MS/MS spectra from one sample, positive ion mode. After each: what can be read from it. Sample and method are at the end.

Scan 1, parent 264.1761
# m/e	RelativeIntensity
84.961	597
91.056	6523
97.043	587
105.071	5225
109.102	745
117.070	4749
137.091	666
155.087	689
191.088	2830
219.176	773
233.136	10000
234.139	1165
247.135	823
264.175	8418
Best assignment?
Low-mass fragments fit 155.087 C12H11+, 117.070 C9H9+. Eluted at 4.0 min.

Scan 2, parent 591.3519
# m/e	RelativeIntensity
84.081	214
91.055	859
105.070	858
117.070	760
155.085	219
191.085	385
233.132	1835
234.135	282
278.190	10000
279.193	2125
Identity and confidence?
Low-mass fragments fit 117.070 C9H9+, 105.070 C8H9+, 91.055 C7H7+. Eluted at 4.1 min.

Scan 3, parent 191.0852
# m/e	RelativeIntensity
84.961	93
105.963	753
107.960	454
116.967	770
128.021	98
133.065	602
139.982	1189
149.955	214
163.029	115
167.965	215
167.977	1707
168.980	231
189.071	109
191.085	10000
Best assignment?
Best ion formula, uncertain: C15H11+. Possibly formed in the source. Eluted at 4.1 min.

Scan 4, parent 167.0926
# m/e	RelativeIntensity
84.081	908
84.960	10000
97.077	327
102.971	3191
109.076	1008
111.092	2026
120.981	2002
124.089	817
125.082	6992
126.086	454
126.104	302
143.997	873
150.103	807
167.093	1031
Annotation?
Ion C7H11N4O+, likely [M+H]+ of C7H10N4O; structure open. Much of the strong signal is not assigned to this ion. Eluted at 4.4 min.

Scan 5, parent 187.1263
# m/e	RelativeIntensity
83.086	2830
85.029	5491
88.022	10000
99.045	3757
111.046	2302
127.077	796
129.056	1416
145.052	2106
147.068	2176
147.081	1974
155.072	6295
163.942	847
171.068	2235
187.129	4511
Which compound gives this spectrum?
Best ion formula, uncertain: C9H19N2S+. This spectrum alone may not be enough to confirm it. Eluted at 4.4 min.

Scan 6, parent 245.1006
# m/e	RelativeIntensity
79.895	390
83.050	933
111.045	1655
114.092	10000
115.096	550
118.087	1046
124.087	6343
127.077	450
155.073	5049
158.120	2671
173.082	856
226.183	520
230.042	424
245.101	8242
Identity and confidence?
Low-mass fragments fit 83.050 C5H7O+. Eluted at 4.5 min.

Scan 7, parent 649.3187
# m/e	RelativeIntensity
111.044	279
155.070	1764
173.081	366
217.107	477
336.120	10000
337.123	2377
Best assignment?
Formula candidates: C29H49N2O14+ 0.09. Eluted at 5.1 min.

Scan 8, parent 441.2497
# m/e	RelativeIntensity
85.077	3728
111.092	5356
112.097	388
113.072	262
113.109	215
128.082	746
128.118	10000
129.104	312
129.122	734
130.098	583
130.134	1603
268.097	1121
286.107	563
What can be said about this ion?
Low-mass fragments fit 130.134 C6H16N3+, 128.118 C6H14N3+, 128.082 C5H10N3O+, 111.092 C6H11N2+, 85.077 C4H9N2+. Formula candidates: C24H33N4O4+ 0.23. Eluted at 5.1 min.

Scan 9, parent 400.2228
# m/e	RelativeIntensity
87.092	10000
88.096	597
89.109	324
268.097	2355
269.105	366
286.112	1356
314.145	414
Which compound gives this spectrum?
Low-mass fragments fit 87.092 C4H11N2+. Formula candidates: C22H30N3O4+ 0.40. Eluted at 5.2 min.

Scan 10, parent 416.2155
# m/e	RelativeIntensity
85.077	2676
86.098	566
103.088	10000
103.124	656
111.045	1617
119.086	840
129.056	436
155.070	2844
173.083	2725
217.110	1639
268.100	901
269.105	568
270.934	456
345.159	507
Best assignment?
Low-mass fragments fit 119.086 C9H11+, 111.045 C6H7O2+, 103.124 C5H15N2+, 86.098 C5H12N+, 85.077 C4H9N2+. Eluted at 5.2 min.

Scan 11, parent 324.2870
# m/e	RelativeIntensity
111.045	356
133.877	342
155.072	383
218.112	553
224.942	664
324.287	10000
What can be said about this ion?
The ion is C18H39NNaO2+. This ion alone may not settle the call. Eluted at 5.4 min.

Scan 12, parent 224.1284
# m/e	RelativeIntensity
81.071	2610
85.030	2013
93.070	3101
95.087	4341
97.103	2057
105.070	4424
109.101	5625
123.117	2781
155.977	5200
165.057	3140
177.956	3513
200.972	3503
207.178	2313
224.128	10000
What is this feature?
Best ion formula, uncertain: C12H18NO3+. A better scan would help confirm this. Eluted at 6.0 min.

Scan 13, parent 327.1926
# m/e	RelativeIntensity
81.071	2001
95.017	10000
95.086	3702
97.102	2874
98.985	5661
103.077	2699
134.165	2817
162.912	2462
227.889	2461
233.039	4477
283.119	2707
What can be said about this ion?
Low-mass fragments fit 97.102 C7H13+, 95.086 C7H11+. Eluted at 6.2 min.

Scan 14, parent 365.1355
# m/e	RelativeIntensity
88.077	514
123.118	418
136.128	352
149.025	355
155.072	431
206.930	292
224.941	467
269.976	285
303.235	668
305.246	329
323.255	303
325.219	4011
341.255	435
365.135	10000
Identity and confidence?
Low-mass fragments fit 155.072 C8H11O3+, 123.118 C9H15+, 88.077 C4H10NO+. Eluted at 6.8 min.

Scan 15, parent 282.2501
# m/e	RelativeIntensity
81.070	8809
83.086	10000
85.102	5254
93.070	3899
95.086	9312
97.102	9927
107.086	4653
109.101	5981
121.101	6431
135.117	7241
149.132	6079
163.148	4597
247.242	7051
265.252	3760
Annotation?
Low-mass fragments fit 81.070 C6H9+. Eluted at 7.0 min.

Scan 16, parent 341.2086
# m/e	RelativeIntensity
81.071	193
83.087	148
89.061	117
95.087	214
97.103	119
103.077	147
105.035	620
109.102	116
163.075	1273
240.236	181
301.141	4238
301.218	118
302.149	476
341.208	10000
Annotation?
Best ion formula, uncertain: C20H30NaO3+. This ion alone may not settle the call. Eluted at 7.1 min.

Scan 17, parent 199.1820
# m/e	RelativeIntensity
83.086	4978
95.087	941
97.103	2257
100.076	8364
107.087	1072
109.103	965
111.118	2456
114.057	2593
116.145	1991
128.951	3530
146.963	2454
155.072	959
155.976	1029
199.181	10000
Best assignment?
Best ion formula, uncertain: C11H23N2O+. This spectrum alone may not be enough to confirm it. Eluted at 7.4 min.
Chance of each structure for C11H22N2O [M+H]+: 3-cyclohexyl-1,1-diethylurea, CCN(CC)C(=O)NC1CCCCC1, p=0.16; none of these, p=0.84
Fragment ions: 83.086 = C6H11+; 95.087 = C7H11+; 97.103 = C7H13+; 100.076 = C5H10NO+; 107.087 = C8H11+; 109.103 = C8H13+; 199.181 = precursor

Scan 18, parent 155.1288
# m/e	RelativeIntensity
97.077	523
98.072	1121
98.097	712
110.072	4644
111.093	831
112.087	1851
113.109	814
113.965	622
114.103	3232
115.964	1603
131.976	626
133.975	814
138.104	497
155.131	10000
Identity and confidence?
Precursor loses C2H7N to 110.072. Formula candidates: C7H15N4+ 0.67. If right, neutral C7H14N4, [M+H]+. Assuming C7H15N4+: peaks explained: 114.103 C5H12N3+, 112.087 C5H10N3+, 110.072 C5H8N3+, 98.097 C6H12N+, 98.072 C4H8N3+, 97.077 C5H9N2+. Eluted at 7.7 min.

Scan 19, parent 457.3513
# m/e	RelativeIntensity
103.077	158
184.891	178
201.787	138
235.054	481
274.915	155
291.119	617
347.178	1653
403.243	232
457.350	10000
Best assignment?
Best ion formula, uncertain: C24H50NaO6+. This ion alone may not settle the call. Eluted at 7.8 min.

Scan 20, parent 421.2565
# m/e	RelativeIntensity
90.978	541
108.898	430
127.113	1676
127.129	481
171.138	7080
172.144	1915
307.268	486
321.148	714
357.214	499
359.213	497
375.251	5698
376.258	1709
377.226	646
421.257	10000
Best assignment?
Precursor loses CH2O2 to 375.251. Low-mass fragments fit 127.113 C8H15O+. Eluted at 7.9 min.

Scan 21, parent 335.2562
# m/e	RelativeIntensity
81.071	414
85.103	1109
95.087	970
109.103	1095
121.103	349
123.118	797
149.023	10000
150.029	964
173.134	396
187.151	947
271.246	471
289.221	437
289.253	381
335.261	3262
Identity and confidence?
Low-mass fragments fit 123.118 C9H15+. Formula candidates: C21H35O3+ 0.33. Eluted at 8.2 min.

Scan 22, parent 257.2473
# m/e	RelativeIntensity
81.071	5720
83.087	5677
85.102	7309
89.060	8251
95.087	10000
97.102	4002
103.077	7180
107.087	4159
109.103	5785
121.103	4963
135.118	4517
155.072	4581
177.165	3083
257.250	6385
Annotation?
Tentatively Palmitic acid, CCCCCCCCCCCCCCCC(=O)O or a related isomer (C16H32O2, [M+H]+). Eluted at 8.4 min.
Chance of each structure for C16H32O2 [M+H]+: Palmitic acid, CCCCCCCCCCCCCCCC(=O)O, p=0.69; Methyl pentadecanoate, CCCCCCCCCCCCCCC(=O)OC, p=0.08; none of these, p=0.23
Fragment ions: 81.071 = C6H9+; 83.087 = C6H11+; 85.102 = C6H13+; 95.087 = C7H11+; 97.102 = C7H13+; 107.087 = C8H11+; 121.103 = C9H13+; 177.165 = C13H21+; 257.250 = precursor

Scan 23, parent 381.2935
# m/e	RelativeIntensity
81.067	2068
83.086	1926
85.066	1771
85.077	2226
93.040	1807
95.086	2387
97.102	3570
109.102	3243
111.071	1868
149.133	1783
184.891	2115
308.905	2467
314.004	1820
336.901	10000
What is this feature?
Low-mass fragments fit 149.133 C11H17+, 109.102 C8H13+, 97.102 C7H13+, 95.086 C7H11+, 85.077 C4H9N2+, 85.066 C5H9O+, 83.086 C6H11+. Eluted at 8.5 min.

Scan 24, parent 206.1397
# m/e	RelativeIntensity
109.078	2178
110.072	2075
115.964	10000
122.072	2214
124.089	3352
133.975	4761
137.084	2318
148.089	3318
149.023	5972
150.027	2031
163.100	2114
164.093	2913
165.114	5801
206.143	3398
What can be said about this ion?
The ion is C10H16N5+. This ion alone may not settle the call. Much of the strong signal is not assigned to this ion. Eluted at 8.8 min.

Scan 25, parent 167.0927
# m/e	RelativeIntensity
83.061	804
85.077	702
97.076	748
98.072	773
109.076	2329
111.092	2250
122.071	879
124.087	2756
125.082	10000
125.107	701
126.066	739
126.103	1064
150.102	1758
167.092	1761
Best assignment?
Ion C7H11N4O+, likely [M+H]+ of C7H10N4O; structure open. Eluted at 8.9 min.
Chance of each structure for C7H10N4O [M+H]+: CC(=O)Nc1nc(C)nc(C)n1 (in silico), p=0.09; CC(=O)Nc1nnc(C)c(C)n1 (in silico), p=0.05; N-(4-amino-2-methylpyrimidin-5-yl)acetamide, CC(=O)Nc1cnc(C)nc1N, p=0.04; none of these, p=0.82
Fragment ions: 83.061 = C4H7N2+; 85.077 = C4H9N2+; 97.076 = C5H9N2+; 98.072 = C4H8N3+; 109.076 = C6H9N2+; 111.092 = C6H11N2+; 122.071 = C6H8N3+; 124.087 = C6H10N3+; 125.082 = C5H9N4+; 126.066 = C5H8N3O+; 167.092 = precursor

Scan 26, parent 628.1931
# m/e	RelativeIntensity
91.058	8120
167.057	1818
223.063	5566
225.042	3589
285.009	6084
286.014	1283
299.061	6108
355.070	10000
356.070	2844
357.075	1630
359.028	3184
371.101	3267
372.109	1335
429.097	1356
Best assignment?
Likely siloxane background ion. Eluted at 8.9 min.

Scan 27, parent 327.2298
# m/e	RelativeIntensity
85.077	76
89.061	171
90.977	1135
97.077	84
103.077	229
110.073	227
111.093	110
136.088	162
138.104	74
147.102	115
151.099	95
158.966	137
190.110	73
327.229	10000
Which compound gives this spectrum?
The ion is C20H32NaO2+. This ion alone may not settle the call. Eluted at 9.6 min.

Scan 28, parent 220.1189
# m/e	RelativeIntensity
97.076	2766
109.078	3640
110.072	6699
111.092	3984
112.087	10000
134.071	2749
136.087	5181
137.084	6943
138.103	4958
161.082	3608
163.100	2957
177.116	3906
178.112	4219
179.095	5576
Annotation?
Best ion formula, uncertain: C10H14N5O+. Eluted at 9.9 min.
Fragment ions: 97.076 = C5H9N2+; 110.072 = C5H8N3+; 111.092 = C6H11N2+; 112.087 = C5H10N3+; 134.071 = C7H8N3+; 136.087 = C7H10N3+; 137.084 = C8H11NO+•; 138.103 = C7H12N3+; 161.082 = C8H9N4+

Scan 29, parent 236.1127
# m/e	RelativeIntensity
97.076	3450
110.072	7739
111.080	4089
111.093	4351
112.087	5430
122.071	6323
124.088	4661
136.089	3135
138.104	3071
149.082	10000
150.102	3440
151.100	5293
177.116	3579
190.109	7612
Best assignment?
Precursor loses CH2O2 to 190.109. Low-mass fragments fit 122.071 C6H8N3+, 111.093 C6H11N2+, 97.076 C5H9N2+. Formula candidates: C10H14N5O2+ 0.22. Eluted at 10.6 min.

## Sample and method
Acquired on: Q Exactive
Preparation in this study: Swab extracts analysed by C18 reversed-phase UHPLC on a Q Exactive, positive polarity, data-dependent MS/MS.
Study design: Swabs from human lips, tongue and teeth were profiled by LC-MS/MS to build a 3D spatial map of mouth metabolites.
Method: C18 RP-UHPLC, Q Exactive, positive mode
Run type: standard
Data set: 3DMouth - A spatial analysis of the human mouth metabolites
Tags: Human, Swab, Mouth, Teeth
MassIVE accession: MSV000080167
